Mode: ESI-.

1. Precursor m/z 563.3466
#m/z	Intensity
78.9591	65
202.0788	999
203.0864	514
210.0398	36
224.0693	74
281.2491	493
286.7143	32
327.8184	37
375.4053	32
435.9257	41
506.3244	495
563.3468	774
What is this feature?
Candidate ion formulas, none certain: C27H52N2O8P- (score 0.31, explains 79%). Observed at 3.9 min. Collision energy 33.

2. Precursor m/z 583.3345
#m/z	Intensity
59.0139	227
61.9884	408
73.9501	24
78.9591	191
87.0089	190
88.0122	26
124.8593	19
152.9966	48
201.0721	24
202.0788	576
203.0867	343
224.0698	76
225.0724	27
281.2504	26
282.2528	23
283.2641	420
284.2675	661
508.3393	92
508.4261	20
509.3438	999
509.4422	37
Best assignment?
Fragments with one fitting formula: 87.0089 C3H3O3-, 59.0139 C2H3O2-. The spectrum may be mixed. Observed at 3.9 min. Collision energy 33.

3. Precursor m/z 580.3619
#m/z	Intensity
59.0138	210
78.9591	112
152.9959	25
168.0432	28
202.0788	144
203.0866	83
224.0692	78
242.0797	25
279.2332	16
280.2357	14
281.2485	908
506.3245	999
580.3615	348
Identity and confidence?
Tentatively the lipid LPC 18:1 (C26H52NO7P, [M+CH3COO]-). Observed at 3.9 min. Collision energy 33.
Assigned peaks: 580.3615 = precursor | 506.3245 = C25H49NO7P- loss of C3H6O2 | 281.2485 = C18H33O2- | 224.0692 = C7H15NO5P- | 78.9591 = O3P- | 59.0138 = C2H3O2-

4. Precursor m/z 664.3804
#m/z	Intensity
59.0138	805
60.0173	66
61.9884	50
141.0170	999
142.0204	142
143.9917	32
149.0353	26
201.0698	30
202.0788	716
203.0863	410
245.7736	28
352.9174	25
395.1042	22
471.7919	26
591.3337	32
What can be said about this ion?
Ion formula probably C30H60NNaO11P-. This ion alone may not settle the call. Observed at 3.8 min. Collision energy 33.
Assigned peaks: 141.0170 = C4H6NaO4- | 59.0138 = C2H3O2-

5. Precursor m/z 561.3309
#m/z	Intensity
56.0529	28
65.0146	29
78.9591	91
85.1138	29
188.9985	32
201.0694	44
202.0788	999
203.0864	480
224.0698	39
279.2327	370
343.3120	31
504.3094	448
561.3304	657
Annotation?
Candidate ion formulas, none certain: C27H50N2O8P- (score 0.41, explains 88%). Observed at 3.9 min. Collision energy 33.

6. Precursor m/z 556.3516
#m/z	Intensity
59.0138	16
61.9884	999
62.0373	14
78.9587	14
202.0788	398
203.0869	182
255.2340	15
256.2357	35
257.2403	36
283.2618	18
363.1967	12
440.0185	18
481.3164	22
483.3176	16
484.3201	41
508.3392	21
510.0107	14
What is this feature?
Candidate ion formulas, none certain: C28H51N3O6P- (score 0.10, explains 80%). Observed at 3.9 min. Collision energy 33.

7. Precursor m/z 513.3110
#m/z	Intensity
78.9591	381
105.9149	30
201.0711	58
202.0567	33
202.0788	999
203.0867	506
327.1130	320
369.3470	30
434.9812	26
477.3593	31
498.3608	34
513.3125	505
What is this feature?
Candidate ion formulas, none certain: C24H51O7P2- (score 0.79, explains 75%). If right, neutral C24H52O7P2, [M-H]-. If C24H51O7P2-: assigned ions: 327.1130 C12H25O6P2-, 78.9591 O3P-. Observed at 3.9 min. Collision energy 33.

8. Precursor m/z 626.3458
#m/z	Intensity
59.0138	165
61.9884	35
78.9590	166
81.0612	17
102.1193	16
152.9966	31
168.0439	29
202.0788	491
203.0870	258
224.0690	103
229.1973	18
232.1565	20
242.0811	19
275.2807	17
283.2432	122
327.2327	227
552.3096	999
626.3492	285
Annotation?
Probably LPC 22:6, C30H50NO7P, as [M+CH3COO]-. Observed at 3.8 min. Collision energy 33.
Assigned peaks: 626.3492 = precursor | 552.3096 = C29H47NO7P- loss of C3H6O2 | 327.2327 = C22H31O2- | 283.2432 = C21H31- | 224.0690 = C7H15NO5P- | 78.9590 = O3P- | 59.0138 = C2H3O2-

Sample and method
Acquired on: Thermo Orbitrap Exploris 120
Run type: pooled QC
Run details: material: Colon; chromatography: HILIC; ACQUITY UPLC BEH Amide (150 x 2.1 mm, 1.7 μm)
Dataset: The colon tissues from TIGARf/f mice,DSS-induced TIGARf/f mice,TIGARf/fVil1-Cre mice and DSS-induced TIGARf/fVil1-Cre mice
